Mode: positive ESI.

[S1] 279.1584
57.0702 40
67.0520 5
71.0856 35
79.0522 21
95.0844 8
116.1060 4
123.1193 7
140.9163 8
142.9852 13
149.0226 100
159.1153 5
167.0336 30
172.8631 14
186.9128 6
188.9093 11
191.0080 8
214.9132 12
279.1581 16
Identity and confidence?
Tentatively MEHP, CCCCC(CC)COC(=O)c1ccccc1C(=O)O or a related isomer (C16H22O4, [M+H]+). Likely class: Benzene and substituted derivatives. Confidence 0.61. RT = 971 s.
Candidates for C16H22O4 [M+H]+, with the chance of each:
MEHP, CCCCC(CC)COC(=O)c1ccccc1C(=O)O 31%
Octyl hydrogen phthalate, CCCCCCCCOC(=O)c1ccccc1C(=O)O 4%
none of these 65%
Peak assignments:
279.1581 C16H23O4+ (precursor)
167.0336 C8H7O4+
159.1153 C12H15+
149.0226 C8H5O3+
95.0844 C7H11+
79.0522 C6H7+
71.0856 C5H11+
57.0702 C4H9+

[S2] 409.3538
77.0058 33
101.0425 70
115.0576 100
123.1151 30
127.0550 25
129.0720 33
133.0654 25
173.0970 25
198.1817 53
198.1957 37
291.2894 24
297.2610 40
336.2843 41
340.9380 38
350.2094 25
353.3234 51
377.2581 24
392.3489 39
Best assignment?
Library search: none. Formula: undetermined. RT = 978 s

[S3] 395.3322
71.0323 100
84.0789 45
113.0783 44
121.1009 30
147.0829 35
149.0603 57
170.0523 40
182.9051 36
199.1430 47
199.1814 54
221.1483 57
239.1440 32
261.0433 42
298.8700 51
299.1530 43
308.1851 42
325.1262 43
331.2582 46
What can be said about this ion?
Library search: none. Formula: undetermined. RT = 960 s

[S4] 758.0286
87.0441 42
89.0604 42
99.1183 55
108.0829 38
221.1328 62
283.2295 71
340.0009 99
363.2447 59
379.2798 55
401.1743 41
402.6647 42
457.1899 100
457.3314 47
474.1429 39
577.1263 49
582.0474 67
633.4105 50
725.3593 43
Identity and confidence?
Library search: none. Formula: undetermined. RT = 985 s

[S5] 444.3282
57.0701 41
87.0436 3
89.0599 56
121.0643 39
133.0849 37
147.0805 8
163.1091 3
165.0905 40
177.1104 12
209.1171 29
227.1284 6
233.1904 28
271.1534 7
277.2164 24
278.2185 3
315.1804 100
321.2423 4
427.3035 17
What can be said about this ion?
[M+NH4]+ of C24H42O6, probably CC(C)(C)CC(C)(C)c1ccc(OCCOCCOCCOCCOCCO)cc1. Likely class: Benzene and substituted derivatives. Confidence 0.76. RT = 990 s.
Candidates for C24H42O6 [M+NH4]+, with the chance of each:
CC(C)(C)CC(C)(C)c1ccc(OCCOCCOCCOCCOCCO)cc1 76%
none of these 24%
Peak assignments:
427.3035 C24H43O6+
315.1804 C16H27O6+ from *c1ccc(OCCOCCOCCOCCOCCO)cc1
271.1534 C14H23O5+
233.1904 C16H25O+ from *CCOc1ccc(C(C)(C)CC(C)(C)C)cc1
227.1284 C12H19O4+
209.1171 C12H17O3+
165.0905 C10H13O2+
147.0805 C10H11O+
121.0643 C8H9O+
57.0701 C4H9+ from *C(C)(C)C

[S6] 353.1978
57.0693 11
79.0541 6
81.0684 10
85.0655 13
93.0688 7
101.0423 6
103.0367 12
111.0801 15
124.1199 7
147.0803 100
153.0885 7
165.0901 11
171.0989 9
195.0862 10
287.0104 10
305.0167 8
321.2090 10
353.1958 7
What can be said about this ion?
Ion C19H29O6+, likely [M+H]+ of C19H28O6; structure open. Confidence 0.84. RT = 984 s.
Peak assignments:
353.1958 C19H29O6+ (precursor)
195.0862 C7H15O6+
165.0901 C10H13O2+
147.0803 C10H11O+
111.0801 C7H11O+
93.0688 C7H9+
85.0655 C5H9O+
81.0684 C6H9+
79.0541 C6H7+
57.0693 C4H9+

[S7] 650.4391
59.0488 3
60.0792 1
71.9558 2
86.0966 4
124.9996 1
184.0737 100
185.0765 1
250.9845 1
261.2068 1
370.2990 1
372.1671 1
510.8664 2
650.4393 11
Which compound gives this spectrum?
Tentatively the lipid PC 25:1;O (C33H64NO9P, [M+H]+). Confidence 0.54. RT = 972 s

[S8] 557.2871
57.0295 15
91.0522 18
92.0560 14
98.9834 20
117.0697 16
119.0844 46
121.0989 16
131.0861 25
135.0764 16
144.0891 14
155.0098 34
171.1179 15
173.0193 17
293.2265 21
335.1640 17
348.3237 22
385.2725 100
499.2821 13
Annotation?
Tentatively the lipid LPG 22:6 (C28H45O9P, [M+H]+). Confidence 0.52. RT = 981 s.
Peak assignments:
499.2821 C26H44O7P+
335.1640 C15H28O6P+
173.0193 C3H10O6P+
171.1179 C13H15+
155.0098 C3H8O5P+
131.0861 C10H11+
119.0844 C9H11+
117.0697 C9H9+
98.9834 H4O4P+
91.0522 C7H7+

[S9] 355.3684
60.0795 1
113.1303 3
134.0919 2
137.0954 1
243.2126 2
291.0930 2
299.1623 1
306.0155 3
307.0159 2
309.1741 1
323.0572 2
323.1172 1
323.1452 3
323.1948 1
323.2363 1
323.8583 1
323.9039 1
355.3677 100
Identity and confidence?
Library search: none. Formula: undetermined. RT = 982 s

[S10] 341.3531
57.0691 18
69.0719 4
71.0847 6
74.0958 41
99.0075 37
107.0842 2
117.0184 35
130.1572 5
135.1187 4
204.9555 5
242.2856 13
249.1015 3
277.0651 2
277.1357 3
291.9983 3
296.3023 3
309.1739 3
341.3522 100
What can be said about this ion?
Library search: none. Formula: undetermined. RT = 986 s

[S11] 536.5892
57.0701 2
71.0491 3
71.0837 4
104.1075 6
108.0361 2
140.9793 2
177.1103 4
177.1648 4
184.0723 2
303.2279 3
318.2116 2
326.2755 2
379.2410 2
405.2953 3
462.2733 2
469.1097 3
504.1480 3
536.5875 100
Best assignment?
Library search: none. Formula: undetermined. RT = 986 s

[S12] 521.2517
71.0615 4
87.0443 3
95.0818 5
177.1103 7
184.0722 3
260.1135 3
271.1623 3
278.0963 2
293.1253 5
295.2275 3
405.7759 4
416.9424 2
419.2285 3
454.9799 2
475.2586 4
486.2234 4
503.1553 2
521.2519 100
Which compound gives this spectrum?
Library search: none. Formula: undetermined. RT = 963 s

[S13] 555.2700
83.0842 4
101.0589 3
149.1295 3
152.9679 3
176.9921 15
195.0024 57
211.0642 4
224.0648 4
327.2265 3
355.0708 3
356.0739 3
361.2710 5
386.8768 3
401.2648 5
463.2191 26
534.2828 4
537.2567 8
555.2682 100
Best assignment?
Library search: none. Formula candidates: C30H39N2O8+ (score 0.60, explains 85%). The first would be C30H38N2O8 as [M+H]+. If C30H39N2O8+: fragments: 537.2567 C30H37N2O7+, 463.2191 C27H31N2O5+, 356.0739 C18H14NO7+, 327.2265 C17H31N2O4+, 152.9679 C2HO8+, 149.1295 C6H17N2O2+, 101.0589 C5H9O2+, 83.0842 C6H11+. Mass differences fit H2O to 537.2567. RT = 979 s

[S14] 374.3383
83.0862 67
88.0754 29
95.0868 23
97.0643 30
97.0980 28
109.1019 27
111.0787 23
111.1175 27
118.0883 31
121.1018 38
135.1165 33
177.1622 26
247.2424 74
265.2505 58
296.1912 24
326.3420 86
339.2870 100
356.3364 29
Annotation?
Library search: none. Formula: undetermined. RT = 990 s

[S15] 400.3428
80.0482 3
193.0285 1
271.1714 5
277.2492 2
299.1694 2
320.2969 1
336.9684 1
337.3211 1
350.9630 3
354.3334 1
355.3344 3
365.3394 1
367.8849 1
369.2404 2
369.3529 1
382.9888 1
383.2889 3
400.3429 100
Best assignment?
Ion formula probably C23H46NO4+. A better scan would help confirm this. RT = 966 s

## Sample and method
Species: Mus musculus
Mass spectrometer: 6545 Q-TOF LC/MS
Preparation in this study: BALF extracted with chloroform-methanol-water (1:3:1); LC-MS/MS on Agilent 6545 Q-TOF, Poroshell 120 SB-C18 column (2.1x100 mm, 2.7 um), positive mode.
Sample: material: bronchoalveolar lavage fluid; treatment: sham (no EV treatment); health: ARDS model; extract: chloroform-methanol-water (1:3:1); latitude and longitude as deposited: 40.00 N, 83.02 W
Dataset: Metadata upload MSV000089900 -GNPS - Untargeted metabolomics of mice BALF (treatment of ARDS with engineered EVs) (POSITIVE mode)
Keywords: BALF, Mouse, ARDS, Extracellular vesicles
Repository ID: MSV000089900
